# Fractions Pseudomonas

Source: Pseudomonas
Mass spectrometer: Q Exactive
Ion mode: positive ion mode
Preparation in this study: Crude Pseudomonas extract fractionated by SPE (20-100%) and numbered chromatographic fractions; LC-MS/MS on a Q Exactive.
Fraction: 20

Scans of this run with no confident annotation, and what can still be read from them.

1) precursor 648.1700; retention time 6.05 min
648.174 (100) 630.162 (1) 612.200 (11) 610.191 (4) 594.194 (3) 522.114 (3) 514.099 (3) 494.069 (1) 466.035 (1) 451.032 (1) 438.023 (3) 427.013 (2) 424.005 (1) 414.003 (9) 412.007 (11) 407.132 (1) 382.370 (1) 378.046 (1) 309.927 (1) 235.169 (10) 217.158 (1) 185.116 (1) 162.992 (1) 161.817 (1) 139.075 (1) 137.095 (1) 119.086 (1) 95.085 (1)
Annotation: Low-mass fragments fit 119.086 C9H11+, 95.085 C7H11+. No formula scored well. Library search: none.

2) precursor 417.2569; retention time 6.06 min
417.256 (100) [precursor] 399.247 (3) [C24H35N2OS+ (loss of H2O)] 389.261 (11) [C23H37N2OS+ (loss of CO)] 221.038 (72) 203.027 (22) [C10H7N2OS+] 190.032 (9) [C10H8NOS+] 175.032 (5) [C9H7N2S+] 137.005 (10) [C7H5OS+]
Annotation: Likely formula C24H36N2O2S ([M+H]+, ion C24H37N2O2S+). Confidence 0.87.

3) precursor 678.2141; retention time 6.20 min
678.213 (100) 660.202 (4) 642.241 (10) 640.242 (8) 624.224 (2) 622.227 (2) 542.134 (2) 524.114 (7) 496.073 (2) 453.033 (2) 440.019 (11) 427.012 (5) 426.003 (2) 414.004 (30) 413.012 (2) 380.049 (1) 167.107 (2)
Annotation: Precursor loses H2O to 660.202. No formula scored well. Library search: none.

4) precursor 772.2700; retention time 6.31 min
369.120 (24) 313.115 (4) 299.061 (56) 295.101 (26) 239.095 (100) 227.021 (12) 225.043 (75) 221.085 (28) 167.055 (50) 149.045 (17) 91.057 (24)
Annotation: Likely siloxane background ion. Confidence 0.95.

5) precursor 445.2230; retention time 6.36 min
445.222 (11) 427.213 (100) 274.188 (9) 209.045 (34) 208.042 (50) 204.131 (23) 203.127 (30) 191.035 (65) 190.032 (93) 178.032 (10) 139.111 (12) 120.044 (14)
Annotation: Ion formula probably C25H34NO4S+. The selected precursor is its M+1 isotope peak.

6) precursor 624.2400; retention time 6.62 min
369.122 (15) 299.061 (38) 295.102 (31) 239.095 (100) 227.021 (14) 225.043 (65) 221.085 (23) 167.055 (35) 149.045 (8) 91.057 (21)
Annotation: Likely siloxane background ion. Confidence 0.95.

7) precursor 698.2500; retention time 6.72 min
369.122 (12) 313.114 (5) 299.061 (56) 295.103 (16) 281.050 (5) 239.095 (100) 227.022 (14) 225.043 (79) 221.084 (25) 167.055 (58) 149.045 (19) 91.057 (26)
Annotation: Likely siloxane background ion. Confidence 0.95.

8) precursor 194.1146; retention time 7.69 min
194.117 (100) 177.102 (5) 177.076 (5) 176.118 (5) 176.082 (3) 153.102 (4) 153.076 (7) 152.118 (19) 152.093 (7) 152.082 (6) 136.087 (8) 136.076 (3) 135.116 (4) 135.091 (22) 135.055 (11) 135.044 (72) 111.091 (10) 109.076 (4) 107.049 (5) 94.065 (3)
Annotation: Low-mass fragments fit 153.102 C8H13N2O+, 152.118 C8H14N3+, 152.082 C7H10N3O+, 136.087 C7H10N3+, 135.091 C8H11N2+. No formula scored well. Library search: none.

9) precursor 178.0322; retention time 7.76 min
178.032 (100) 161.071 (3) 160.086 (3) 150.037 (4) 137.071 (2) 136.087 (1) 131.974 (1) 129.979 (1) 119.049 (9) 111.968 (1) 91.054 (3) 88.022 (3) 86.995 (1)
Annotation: Precursor loses CO to 150.037. Low-mass fragments fit 91.054 C7H7+. No formula scored well. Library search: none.
